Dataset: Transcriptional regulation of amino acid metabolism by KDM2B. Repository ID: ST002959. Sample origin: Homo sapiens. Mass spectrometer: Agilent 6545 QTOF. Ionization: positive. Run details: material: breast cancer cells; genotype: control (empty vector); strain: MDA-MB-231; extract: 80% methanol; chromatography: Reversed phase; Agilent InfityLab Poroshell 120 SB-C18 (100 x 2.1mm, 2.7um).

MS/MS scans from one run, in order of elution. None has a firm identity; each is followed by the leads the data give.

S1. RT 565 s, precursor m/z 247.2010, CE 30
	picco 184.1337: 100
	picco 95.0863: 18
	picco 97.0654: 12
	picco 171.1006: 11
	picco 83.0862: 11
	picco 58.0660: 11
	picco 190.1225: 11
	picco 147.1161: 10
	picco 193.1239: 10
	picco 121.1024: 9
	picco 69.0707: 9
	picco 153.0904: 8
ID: Best ion formula, uncertain: C12H27N2O3+. This ion alone may not settle the call.

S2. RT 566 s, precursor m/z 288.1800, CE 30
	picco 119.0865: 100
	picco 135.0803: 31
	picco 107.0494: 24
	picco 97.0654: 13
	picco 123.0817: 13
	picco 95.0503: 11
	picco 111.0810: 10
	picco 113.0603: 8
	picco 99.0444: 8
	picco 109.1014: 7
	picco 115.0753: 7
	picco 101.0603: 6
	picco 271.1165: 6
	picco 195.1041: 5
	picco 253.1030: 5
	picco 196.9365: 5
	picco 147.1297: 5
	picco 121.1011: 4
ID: Fragments: 135.0803 C9H11O+, 123.0817 C8H11O+, 119.0865 C9H11+, 107.0494 C7H7O+, 97.0654 C6H9O+, 95.0503 C6H7O+. C14H26NO5+; most likely C14H22O5 as [M+NH4]+. No structure assigned.

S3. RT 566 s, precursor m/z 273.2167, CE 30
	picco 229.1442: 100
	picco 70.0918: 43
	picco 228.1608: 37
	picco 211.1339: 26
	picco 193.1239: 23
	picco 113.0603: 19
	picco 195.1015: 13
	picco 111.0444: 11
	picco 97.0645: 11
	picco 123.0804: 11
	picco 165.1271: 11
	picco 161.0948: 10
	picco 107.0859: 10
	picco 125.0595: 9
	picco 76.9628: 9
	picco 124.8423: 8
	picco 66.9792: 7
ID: Neutral losses: C2H7N to 228.1608. Fragments with one fitting formula: 113.0603 C6H9O2+.

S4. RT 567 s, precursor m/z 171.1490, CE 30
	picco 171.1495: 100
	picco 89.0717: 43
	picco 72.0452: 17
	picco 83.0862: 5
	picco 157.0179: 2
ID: [M+H]+ of C9H18N2O; best candidate, uncertain: 3-Cyclohexyl-1,1-dimethylurea, CN(C)C(=O)NC1CCCCC1.
Structure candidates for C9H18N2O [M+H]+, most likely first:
  3-Cyclohexyl-1,1-dimethylurea, CN(C)C(=O)NC1CCCCC1 65%
  none of these 35%

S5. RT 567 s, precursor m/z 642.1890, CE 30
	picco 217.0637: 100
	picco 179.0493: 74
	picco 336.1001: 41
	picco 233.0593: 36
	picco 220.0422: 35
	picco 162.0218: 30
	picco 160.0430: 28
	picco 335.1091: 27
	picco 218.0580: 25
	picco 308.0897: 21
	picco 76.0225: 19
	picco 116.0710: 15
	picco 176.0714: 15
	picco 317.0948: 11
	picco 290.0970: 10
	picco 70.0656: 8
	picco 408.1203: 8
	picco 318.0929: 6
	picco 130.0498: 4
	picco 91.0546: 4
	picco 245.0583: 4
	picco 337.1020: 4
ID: Main product ions: 233.0593 C8H13N2O4S+, 160.0430 C6H10NO2S+. C26H36N5O10S2+; most likely C26H35N5O10S2 as [M+H]+. No structure assigned. Class: Carboxylic acids and derivatives.

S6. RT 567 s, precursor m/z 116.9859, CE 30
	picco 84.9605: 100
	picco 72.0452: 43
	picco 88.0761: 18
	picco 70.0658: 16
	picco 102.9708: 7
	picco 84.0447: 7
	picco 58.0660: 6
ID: Neutral losses: CH4O to 84.9605.

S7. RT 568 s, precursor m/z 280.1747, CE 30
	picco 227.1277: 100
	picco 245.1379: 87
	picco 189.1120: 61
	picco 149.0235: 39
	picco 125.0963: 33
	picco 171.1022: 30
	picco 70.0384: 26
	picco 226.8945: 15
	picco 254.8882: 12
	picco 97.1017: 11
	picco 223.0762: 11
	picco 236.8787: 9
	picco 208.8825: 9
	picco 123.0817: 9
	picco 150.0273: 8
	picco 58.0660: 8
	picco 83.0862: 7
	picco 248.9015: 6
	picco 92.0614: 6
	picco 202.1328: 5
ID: Neutral losses: C3H9NO2 to 189.1120. C12H26NO6+; most likely C12H22O6 as [M+NH4]+. No structure assigned. A better scan would help confirm this.

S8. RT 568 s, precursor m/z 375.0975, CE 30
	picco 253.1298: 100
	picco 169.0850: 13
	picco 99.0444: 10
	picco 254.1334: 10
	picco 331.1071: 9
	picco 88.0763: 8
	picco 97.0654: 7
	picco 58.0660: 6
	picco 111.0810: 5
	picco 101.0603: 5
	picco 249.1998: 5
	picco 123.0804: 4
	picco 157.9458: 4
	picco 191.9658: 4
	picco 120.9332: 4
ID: Main product ions: 169.0850 C7H14NaO3+, 111.0810 C7H11O+, 99.0444 C5H7O2+, 97.0654 C6H9O+, 88.0763 C4H10NO+, 58.0660 C3H8N+. Best ion formula, uncertain: C16H20N2NaO5S+.

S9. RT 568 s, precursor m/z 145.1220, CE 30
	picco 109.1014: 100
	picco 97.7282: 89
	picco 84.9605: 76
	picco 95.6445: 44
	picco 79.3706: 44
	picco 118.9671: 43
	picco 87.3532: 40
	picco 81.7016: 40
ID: Neutral losses: 2 H2O to 109.1014. C8H17O2+; most likely C8H16O2 as [M+H]+. No structure assigned. Much of the strong signal is not assigned to this ion.

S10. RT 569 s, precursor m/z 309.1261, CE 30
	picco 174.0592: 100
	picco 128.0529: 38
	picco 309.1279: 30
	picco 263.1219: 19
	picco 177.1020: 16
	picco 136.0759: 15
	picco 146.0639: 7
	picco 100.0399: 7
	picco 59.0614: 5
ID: Neutral losses: CH2O2 to 263.1219. Peaks explained: 263.1219 C14H19N2OS+, 177.1020 C10H13N2O+, 174.0592 C7H12NO2S+, 146.0639 C6H12NOS+, 136.0759 C8H10NO+, 128.0529 C6H10NS+. [M+H]+ of C15H20N2O3S, probably benzylpenilloic acid, CC1(C)SC(CNC(=O)Cc2ccccc2)NC1C(=O)O. Class: Carboxylic acids and derivatives.
Structure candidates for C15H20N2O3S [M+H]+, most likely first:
  benzylpenilloic acid, CC1(C)SC(CNC(=O)Cc2ccccc2)NC1C(=O)O 77%
  none of these 23%

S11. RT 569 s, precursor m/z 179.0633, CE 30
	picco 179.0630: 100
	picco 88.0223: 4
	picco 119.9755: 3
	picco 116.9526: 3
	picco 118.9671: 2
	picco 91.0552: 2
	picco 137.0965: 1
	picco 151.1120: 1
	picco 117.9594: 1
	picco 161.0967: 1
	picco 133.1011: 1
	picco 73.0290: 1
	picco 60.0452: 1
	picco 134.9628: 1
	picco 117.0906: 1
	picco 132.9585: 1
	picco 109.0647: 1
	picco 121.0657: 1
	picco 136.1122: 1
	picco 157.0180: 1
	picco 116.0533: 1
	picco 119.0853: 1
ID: Reads as inorganic or metal-containing ion. A better scan would help confirm this.

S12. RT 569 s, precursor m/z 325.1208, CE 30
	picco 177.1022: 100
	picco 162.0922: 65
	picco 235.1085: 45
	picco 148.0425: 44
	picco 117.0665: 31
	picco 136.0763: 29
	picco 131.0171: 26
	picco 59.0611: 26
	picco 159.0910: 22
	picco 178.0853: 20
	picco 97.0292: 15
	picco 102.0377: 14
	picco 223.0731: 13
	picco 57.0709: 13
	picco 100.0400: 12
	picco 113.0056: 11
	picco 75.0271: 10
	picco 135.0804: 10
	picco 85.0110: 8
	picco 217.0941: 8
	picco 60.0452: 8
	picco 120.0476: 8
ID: Fragments with one fitting formula: 136.0763 C8H10NO+, 117.0665 C4H9N2O2+, 97.0292 C5H5O2+.

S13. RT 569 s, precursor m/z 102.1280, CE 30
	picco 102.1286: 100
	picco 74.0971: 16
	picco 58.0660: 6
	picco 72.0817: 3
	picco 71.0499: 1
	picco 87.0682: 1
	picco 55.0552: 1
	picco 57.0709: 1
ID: Neutral losses: C2H4 to 74.0971. Fragments with one fitting formula: 74.0971 C4H12N+.

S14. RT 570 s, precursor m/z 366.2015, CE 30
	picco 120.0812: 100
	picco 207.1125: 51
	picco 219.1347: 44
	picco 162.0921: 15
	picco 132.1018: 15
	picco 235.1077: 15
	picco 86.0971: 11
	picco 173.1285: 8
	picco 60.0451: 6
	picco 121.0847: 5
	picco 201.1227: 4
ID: C18H28N3O5+; most likely C18H27N3O5 as [M+H]+. No structure assigned. Class: Polypeptides.
Structure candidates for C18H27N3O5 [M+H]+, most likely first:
  Phe-Ser-Leu, CC(C)CC(NC(=O)C(CO)NC(=O)C(N)Cc1ccccc1)C(=O)O 30%
  Phe-Ser-Ile, CCC(C)C(NC(=O)C(CO)NC(=O)C(N)Cc1ccccc1)C(=O)O 7%
  none of these 63%

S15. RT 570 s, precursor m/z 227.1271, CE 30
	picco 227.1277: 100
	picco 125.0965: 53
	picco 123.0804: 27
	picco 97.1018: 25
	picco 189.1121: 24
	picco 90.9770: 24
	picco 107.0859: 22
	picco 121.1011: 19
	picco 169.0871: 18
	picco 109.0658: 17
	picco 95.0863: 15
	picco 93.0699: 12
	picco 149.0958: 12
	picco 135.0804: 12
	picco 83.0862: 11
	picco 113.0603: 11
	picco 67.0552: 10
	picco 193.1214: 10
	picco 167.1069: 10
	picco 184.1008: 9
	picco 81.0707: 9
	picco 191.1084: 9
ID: Neutral losses: 2 H2O to 191.1084, C2H4O2 to 167.1069, C5H8O4 to 95.0863, C6H10O4 to 81.0707. Fragment formulas: 125.0965 C8H13O+, 123.0804 C8H11O+. C12H19O4+; most likely C12H18O4 as [M+H]+. No structure assigned.
Structure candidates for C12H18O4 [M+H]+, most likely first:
  C#CCOC(=O)CCCCCCCC(=O)O (in silico) 7%
  [(2E,6E)-8-acetyloxyocta-2,6-dienyl] acetate, CC(=O)OCC=CCCC=CCOC(C)=O 4%
  none of these 89%
